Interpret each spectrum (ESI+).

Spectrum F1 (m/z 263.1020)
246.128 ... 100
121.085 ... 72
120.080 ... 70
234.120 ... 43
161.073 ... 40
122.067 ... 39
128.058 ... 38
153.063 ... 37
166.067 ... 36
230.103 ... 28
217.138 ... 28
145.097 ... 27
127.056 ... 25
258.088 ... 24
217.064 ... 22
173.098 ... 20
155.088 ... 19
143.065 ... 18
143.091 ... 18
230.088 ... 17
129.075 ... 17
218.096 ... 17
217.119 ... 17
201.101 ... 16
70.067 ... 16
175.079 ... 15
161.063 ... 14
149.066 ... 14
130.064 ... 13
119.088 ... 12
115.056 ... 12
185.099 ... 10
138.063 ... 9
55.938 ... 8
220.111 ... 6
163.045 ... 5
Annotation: Small ions: 115.056 C9H7+. RT = 15.5 min

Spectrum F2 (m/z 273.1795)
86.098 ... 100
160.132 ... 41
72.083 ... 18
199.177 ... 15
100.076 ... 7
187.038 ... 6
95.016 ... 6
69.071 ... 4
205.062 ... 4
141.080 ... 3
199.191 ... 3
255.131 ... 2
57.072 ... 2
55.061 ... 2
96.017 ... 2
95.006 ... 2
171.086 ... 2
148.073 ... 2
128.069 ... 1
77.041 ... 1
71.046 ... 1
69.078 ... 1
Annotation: Small ions: 86.098 C5H12N+. Often a marker: 86.098 (leucine or isoleucine immonium); isomers are possible. Formula candidates: C13H25N2O4+ 0.16. RT = 15.6 min

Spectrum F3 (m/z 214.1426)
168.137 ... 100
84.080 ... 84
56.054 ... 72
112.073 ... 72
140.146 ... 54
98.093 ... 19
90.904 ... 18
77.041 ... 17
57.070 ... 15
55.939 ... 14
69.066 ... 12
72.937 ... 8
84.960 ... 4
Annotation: Neutral losses: CH2O2 to 168.137. Small ions: 84.080 C5H10N+, 57.070 C4H9+. Often a marker: 84.080 (lysine or pipecolate immonium); isomers are possible. RT = 15.6 min

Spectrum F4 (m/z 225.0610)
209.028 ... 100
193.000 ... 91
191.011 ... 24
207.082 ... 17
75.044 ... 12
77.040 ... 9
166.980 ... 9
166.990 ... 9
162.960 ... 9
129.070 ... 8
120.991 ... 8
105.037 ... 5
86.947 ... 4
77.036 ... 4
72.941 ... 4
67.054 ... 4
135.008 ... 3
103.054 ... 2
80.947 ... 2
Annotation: Small ions: 75.044 C3H7O2+. RT = 15.6 min

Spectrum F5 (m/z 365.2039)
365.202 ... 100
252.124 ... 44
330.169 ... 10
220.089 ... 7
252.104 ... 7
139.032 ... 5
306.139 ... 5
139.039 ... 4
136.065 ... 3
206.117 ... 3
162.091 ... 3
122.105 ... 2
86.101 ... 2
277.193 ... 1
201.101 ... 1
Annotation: Ion formula probably C17H30N2NaO5+. This ion alone may not settle the call. RT = 15.6 min.
Peak formulas, by exact mass: 365.202 precursor; 252.124 C13H18NO4+; 206.117 C12H16NO2+; 162.091 C10H12NO+; 139.039 C7H7O3+

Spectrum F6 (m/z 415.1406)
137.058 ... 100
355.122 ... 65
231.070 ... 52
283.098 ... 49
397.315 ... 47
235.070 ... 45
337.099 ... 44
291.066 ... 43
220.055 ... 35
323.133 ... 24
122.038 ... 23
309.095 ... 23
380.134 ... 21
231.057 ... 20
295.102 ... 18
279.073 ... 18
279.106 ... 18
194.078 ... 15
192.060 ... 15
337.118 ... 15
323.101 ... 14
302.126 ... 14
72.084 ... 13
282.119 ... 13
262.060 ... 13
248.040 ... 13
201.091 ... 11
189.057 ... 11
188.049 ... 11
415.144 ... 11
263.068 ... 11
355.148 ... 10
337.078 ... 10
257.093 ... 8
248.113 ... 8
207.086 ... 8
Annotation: Neutral losses: C2H4O2 to 355.122, C5H8O4 to 283.098. RT = 15.6 min

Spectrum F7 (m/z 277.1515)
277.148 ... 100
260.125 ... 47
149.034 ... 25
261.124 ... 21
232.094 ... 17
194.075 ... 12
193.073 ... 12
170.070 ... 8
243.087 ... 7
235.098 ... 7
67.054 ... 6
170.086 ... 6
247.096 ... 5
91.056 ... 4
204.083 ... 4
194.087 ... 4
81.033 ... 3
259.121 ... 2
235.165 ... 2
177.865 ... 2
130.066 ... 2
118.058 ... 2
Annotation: Neutral losses: NH3 to 260.125, C2H7N to 232.094. Small ions: 67.054 C5H7+. RT = 15.6 min

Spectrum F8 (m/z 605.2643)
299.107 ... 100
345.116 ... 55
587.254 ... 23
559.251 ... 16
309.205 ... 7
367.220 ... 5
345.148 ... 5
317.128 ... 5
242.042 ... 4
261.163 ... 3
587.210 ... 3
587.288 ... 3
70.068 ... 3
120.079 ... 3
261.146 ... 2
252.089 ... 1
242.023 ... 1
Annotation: Neutral losses: H2O to 587.254. Formula candidates: C29H41N4O8S+ 0.08. RT = 15.7 min

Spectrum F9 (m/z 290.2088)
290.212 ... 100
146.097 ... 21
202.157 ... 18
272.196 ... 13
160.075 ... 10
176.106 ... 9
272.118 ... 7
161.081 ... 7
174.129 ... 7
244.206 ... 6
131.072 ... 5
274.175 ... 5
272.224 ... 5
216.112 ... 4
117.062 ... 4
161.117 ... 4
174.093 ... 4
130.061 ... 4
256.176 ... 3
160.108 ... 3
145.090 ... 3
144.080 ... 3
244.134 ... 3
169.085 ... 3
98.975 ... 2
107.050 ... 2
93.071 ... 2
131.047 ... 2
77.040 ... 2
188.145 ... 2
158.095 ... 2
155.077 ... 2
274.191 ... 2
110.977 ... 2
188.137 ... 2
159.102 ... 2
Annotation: Small ions: 77.040 C6H5+. Formula candidates: C13H28N3O4+ 0.34. RT = 15.7 min

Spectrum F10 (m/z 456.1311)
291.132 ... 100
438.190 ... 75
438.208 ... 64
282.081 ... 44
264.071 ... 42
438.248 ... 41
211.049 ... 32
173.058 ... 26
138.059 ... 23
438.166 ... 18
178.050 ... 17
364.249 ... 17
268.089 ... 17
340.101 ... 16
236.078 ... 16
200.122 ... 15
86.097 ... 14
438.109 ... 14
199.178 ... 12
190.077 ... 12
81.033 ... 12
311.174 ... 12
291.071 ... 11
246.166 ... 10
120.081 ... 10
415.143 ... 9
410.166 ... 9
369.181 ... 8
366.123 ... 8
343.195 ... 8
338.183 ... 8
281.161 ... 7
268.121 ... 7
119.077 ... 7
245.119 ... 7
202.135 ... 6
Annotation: Small ions: 120.081 C8H10N+, 86.097 C5H12N+. RT = 15.7 min

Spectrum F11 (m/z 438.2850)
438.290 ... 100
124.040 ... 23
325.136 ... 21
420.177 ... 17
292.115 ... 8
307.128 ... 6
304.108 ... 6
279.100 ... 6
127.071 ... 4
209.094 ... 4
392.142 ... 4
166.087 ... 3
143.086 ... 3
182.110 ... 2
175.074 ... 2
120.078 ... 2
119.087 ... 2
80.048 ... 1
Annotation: Small ions: 143.086 C11H11+, 124.040 C6H6NO2+. RT = 15.8 min

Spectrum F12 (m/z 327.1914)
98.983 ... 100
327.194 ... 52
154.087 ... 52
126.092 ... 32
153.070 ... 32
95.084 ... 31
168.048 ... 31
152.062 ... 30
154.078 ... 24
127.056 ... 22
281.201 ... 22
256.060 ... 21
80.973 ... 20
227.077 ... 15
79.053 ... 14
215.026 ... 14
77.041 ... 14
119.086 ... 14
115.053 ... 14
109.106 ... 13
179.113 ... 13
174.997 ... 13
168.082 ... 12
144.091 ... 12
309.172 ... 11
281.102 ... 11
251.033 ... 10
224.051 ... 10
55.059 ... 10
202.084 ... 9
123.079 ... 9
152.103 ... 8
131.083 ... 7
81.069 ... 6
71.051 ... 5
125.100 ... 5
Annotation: Small ions: 126.092 C7H12NO+, 119.086 C9H11+. RT = 15.8 min

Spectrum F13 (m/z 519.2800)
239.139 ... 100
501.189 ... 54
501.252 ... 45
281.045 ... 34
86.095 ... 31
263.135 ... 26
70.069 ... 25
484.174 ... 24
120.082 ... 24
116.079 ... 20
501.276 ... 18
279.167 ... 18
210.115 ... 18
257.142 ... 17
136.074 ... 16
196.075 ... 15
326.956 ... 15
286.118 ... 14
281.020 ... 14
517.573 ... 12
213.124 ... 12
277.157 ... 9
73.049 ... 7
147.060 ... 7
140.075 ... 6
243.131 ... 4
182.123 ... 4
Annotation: Small ions: 120.082 C8H10N+, 86.095 C5H12N+. Often a marker: 120.082 (phenylalanine immonium), 86.095 (leucine or isoleucine immonium); isomers are possible. RT = 15.8 min

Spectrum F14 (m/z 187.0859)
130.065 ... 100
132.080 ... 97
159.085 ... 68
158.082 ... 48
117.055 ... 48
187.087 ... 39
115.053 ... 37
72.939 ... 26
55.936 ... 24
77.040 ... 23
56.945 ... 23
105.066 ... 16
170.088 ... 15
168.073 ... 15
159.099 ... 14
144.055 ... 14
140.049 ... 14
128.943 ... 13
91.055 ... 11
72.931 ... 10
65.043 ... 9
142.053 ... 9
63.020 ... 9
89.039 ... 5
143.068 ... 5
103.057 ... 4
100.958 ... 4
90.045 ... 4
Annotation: Ion formula probably C11H11N2O+. This spectrum alone may not be enough to confirm it. Much of the strong signal is not assigned to this ion. RT = 15.8 min

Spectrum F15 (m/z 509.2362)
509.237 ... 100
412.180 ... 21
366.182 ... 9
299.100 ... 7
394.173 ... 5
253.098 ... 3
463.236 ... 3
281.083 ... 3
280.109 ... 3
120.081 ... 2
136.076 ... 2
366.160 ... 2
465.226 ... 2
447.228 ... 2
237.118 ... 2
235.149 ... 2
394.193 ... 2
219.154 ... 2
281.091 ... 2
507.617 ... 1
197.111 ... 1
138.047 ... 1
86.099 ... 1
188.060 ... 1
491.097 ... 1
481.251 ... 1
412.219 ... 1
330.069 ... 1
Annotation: Ion formula probably C25H34N4NaO6+. RT = 15.8 min.
Peak formulas, by exact mass: 509.237 precursor; 394.173 C20H25N3NaO4+; 281.083 C17H13O4+; 280.109 C16H14N3O2+; 235.149 C18H19+; 136.076 C8H10NO+; 120.081 C8H10N+

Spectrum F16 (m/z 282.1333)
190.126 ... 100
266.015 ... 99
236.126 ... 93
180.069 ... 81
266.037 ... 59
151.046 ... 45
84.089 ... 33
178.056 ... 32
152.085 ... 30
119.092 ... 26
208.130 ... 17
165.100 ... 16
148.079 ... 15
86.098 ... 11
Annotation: Ion formula probably C14H20NO5+. Much of the strong signal is not assigned to this ion. RT = 15.9 min

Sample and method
Source given for the study: vinegar
Mass spectrometer: Agilent 5977B,  TripleTOF5600
Material: commercial vinegar
Project: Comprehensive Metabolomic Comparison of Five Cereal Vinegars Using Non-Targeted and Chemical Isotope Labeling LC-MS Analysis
Tags: GC-MS, LC-MS
